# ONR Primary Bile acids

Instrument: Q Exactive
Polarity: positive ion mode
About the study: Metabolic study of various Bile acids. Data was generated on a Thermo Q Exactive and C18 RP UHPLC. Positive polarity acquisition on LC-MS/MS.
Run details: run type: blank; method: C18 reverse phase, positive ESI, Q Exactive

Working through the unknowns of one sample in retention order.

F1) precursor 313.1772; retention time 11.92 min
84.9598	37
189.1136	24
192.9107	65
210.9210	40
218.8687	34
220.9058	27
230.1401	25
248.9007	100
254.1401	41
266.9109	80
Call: Unknown.

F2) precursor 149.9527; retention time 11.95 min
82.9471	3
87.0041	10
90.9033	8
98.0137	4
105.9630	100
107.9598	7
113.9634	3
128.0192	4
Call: Reads as inorganic or metal-containing ion.

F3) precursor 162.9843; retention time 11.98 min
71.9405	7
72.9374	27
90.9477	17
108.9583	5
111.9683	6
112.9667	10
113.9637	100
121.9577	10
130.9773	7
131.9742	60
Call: Reads as inorganic or metal-containing ion.

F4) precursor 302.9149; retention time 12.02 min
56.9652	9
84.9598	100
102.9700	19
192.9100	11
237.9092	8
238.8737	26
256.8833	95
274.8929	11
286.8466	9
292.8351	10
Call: Reads as inorganic or metal-containing ion.
